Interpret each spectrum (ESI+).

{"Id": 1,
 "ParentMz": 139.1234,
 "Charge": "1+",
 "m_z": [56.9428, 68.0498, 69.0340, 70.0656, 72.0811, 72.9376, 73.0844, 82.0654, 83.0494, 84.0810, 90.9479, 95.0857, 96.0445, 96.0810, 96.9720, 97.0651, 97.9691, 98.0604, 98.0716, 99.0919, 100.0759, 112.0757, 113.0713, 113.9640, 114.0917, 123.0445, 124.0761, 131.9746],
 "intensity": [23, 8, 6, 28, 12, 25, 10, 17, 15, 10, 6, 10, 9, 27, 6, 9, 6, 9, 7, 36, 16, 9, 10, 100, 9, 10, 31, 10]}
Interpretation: Ion formula C8H15N2+; adduct and structure open. A better scan would help confirm this. Some main peaks are unassigned, so the spectrum may be mixed. RT 42 s.

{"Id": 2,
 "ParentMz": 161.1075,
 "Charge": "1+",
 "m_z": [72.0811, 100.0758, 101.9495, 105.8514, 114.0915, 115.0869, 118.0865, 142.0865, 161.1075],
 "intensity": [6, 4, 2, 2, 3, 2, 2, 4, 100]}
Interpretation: Best ion formula, uncertain: C10H13N2+. A better scan would help confirm this. RT 42 s.

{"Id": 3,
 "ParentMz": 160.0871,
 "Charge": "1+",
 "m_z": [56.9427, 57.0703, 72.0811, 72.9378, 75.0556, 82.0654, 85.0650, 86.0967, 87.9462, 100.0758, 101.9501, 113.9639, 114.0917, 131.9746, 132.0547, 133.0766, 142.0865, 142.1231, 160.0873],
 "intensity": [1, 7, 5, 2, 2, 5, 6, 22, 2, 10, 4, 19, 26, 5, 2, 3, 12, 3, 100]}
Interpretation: Ion formula C9H10N3+; adduct and structure open. A better scan would help confirm this. RT 44 s.

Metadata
Sample origin: Homo sapiens
Acquired on: Q Exactive
Study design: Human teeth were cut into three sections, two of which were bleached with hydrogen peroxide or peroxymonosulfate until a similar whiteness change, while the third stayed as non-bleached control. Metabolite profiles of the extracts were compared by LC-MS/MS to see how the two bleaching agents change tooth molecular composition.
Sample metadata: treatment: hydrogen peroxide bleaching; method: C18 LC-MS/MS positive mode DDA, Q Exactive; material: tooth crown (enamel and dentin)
Dataset: phase 3 300 human teeth samples
Keywords: teeth, Specialized metabolites, Bleaching
